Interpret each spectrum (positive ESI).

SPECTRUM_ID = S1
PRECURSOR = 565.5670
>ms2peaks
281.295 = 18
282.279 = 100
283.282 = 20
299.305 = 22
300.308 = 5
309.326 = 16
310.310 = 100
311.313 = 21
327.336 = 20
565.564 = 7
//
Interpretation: Likely N-[2-(hexadecanoylamino)ethyl]octadecanamide, CCCCCCCCCCCCCCCCCC(=O)NCCNC(=O)CCCCCCCCCCCCCCC or a close isomer (C36H72N2O2, [M+H]+). Retention time: 10.0 min.
Peaks:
281.295 = C18H37N2+
282.279 = C18H36NO+
299.305 = C18H39N2O+
309.326 = C20H41N2+
310.310 = C20H40NO+
327.336 = C20H43N2O+
565.564 = precursor
Possible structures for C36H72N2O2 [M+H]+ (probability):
N-[2-(hexadecanoylamino)ethyl]octadecanamide, CCCCCCCCCCCCCCCCCC(=O)NCCNC(=O)CCCCCCCCCCCCCCC, p=0.73
not listed, p=0.27

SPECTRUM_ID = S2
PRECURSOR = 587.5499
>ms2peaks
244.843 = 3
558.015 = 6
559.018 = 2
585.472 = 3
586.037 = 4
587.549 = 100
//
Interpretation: Composition C36H72N2NaO2+; not identified further. Another ion of the same compound would help confirm this. Retention time: 9.8 min.

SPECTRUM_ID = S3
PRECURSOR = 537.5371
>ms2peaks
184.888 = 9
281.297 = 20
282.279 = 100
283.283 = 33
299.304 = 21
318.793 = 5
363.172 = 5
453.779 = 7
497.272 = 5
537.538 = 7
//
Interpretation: [M+H]+ of C34H68N2O2; a weak lead is N-[2-(hexadecanoylamino)ethyl]hexadecanamide, CCCCCCCCCCCCCCCC(=O)NCCNC(=O)CCCCCCCCCCCCCCC or something close to it. This scan alone may not settle the call. Retention time: 9.6 min.
Peaks:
281.297 = C18H37N2+
282.279 = C18H36NO+
299.304 = C18H39N2O+
537.538 = precursor
Possible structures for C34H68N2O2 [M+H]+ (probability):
N-[2-(hexadecanoylamino)ethyl]hexadecanamide, CCCCCCCCCCCCCCCC(=O)NCCNC(=O)CCCCCCCCCCCCCCC, p=0.68
not listed, p=0.32

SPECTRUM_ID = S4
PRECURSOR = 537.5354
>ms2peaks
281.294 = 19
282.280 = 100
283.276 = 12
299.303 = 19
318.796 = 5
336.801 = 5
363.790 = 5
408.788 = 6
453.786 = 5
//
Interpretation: [M+H]+ of C34H68N2O2; a weak lead is N-[2-(hexadecanoylamino)ethyl]hexadecanamide, CCCCCCCCCCCCCCCC(=O)NCCNC(=O)CCCCCCCCCCCCCCC or something close to it. Class: Fatty Acyls. This scan alone may not settle the call. Retention time: 10.1 min.
Peaks:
281.294 = C18H37N2+
282.280 = C18H36NO+
283.276 = C17H35N2O+
299.303 = C18H39N2O+
Possible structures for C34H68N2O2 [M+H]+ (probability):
N-[2-(hexadecanoylamino)ethyl]hexadecanamide, CCCCCCCCCCCCCCCC(=O)NCCNC(=O)CCCCCCCCCCCCCCC, p=0.68
not listed, p=0.32

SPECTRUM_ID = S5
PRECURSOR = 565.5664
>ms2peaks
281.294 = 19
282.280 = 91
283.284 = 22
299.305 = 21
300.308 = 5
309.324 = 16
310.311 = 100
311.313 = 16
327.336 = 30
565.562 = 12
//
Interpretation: Likely N-[2-(hexadecanoylamino)ethyl]octadecanamide, CCCCCCCCCCCCCCCCCC(=O)NCCNC(=O)CCCCCCCCCCCCCCC or a close isomer (C36H72N2O2, [M+H]+). Retention time: 10.4 min.
Peaks:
281.294 = C18H37N2+
282.280 = C18H36NO+
299.305 = C18H39N2O+
309.324 = C20H41N2+
310.311 = C20H40NO+
327.336 = C20H43N2O+
565.562 = precursor
Possible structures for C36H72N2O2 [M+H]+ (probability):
N-[2-(hexadecanoylamino)ethyl]octadecanamide, CCCCCCCCCCCCCCCCCC(=O)NCCNC(=O)CCCCCCCCCCCCCCC, p=0.73
not listed, p=0.27

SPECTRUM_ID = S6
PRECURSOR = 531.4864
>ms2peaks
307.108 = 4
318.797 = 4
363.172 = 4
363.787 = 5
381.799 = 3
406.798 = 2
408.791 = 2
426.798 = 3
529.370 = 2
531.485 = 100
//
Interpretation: Composition C32H64N2NaO2+; not identified further. Another ion of the same compound would help confirm this. Retention time: 10.7 min.

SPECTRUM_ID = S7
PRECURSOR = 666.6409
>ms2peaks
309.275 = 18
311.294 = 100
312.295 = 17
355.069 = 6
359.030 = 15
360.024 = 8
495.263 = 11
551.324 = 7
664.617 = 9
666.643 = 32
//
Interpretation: Reads as siloxane background ion. This scan alone may not settle the call. Retention time: 9.6 min.

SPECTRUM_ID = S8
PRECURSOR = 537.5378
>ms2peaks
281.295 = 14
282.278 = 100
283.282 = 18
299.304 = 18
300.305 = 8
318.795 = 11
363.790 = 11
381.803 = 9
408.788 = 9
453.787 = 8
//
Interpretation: [M+H]+ of C34H68N2O2; a weak lead is N-[2-(hexadecanoylamino)ethyl]hexadecanamide, CCCCCCCCCCCCCCCC(=O)NCCNC(=O)CCCCCCCCCCCCCCC or something close to it. Class: Fatty Acyls. Retention time: 10.6 min.
Peaks:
281.295 = C18H37N2+
282.278 = C18H36NO+
299.304 = C18H39N2O+
Possible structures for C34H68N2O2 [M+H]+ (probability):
N-[2-(hexadecanoylamino)ethyl]hexadecanamide, CCCCCCCCCCCCCCCC(=O)NCCNC(=O)CCCCCCCCCCCCCCC, p=0.64
not listed, p=0.36

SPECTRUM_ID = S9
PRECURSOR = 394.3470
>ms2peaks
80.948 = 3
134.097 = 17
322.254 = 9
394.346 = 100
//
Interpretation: [M+H]+ of C28H43N; a weak lead is DODPA, CC(C)(C)CC(C)(C)c1ccc(Nc2ccc(C(C)(C)CC(C)(C)C)cc2)cc1 or something close to it. Class: Benzene and substituted derivatives. Retention time: 9.9 min.
Peaks:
134.097 = C9H12N+
322.254 = C23H32N+
394.346 = precursor
Possible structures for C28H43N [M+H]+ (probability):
DODPA, CC(C)(C)CC(C)(C)c1ccc(Nc2ccc(C(C)(C)CC(C)(C)C)cc2)cc1, p=0.37
CCC(C)CC(C)(C)c1ccc(Nc2ccc(C(C)(C)CC(C)(C)C)cc2)cc1, p=0.03
not listed, p=0.60

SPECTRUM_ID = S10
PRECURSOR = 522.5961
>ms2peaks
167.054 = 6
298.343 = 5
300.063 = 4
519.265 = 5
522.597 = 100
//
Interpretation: Composition C36H76N+; not identified further. Retention time: 9.5 min.

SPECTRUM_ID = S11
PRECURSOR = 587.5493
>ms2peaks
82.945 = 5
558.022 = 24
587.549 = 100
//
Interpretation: Reads as inorganic or metal-containing ion. This scan alone may not settle the call. Retention time: 10.5 min.

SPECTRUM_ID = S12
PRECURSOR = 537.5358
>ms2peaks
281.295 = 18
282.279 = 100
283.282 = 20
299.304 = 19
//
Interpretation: [M+H]+ of C34H68N2O2; a weak lead is N-[2-(hexadecanoylamino)ethyl]hexadecanamide, CCCCCCCCCCCCCCCC(=O)NCCNC(=O)CCCCCCCCCCCCCCC or something close to it. Retention time: 11.5 min.
Peaks:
281.295 = C18H37N2+
282.279 = C18H36NO+
299.304 = C18H39N2O+
Possible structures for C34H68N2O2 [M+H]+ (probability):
N-[2-(hexadecanoylamino)ethyl]hexadecanamide, CCCCCCCCCCCCCCCC(=O)NCCNC(=O)CCCCCCCCCCCCCCC, p=0.68
not listed, p=0.32

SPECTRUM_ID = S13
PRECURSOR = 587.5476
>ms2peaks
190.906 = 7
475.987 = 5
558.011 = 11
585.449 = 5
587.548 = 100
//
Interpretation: Reads as inorganic or metal-containing ion. This scan alone may not settle the call. Retention time: 11.0 min.

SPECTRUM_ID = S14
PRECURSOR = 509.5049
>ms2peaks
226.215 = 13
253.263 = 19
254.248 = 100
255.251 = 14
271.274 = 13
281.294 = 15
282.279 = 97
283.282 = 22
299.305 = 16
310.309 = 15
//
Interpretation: [M+H]+ of C32H64N2O2; a weak lead is N-[2-(tetradecanoylamino)ethyl]hexadecanamide, CCCCCCCCCCCCCCCC(=O)NCCNC(=O)CCCCCCCCCCCCC or something close to it. Class: Fatty Acyls. Retention time: 10.7 min.
Peaks:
226.215 = C14H28NO+
253.263 = C16H33N2+
254.248 = C16H32NO+
271.274 = C16H35N2O+
281.294 = C18H37N2+
282.279 = C18H36NO+
299.305 = C18H39N2O+
310.309 = C20H40NO+
Possible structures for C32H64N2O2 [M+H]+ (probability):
N-[2-(tetradecanoylamino)ethyl]hexadecanamide, CCCCCCCCCCCCCCCC(=O)NCCNC(=O)CCCCCCCCCCCCC, p=0.50
not listed, p=0.50

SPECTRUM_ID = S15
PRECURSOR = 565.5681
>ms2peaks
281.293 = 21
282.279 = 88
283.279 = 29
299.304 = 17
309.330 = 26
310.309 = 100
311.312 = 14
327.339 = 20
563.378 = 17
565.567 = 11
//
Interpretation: Likely N-[2-(hexadecanoylamino)ethyl]octadecanamide, CCCCCCCCCCCCCCCCCC(=O)NCCNC(=O)CCCCCCCCCCCCCCC or a close isomer (C36H72N2O2, [M+H]+). Retention time: 11.0 min.
Peaks:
281.293 = C18H37N2+
282.279 = C18H36NO+
299.304 = C18H39N2O+
310.309 = C20H40NO+
565.567 = precursor
Possible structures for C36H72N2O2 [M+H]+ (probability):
N-[2-(hexadecanoylamino)ethyl]octadecanamide, CCCCCCCCCCCCCCCCCC(=O)NCCNC(=O)CCCCCCCCCCCCCCC, p=0.73
not listed, p=0.27

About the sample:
Sample origin: Acinonyx jubatus
MS platform: maXis
Project: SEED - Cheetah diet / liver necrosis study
Keywords: cheetah, liver, diet, food, fecal
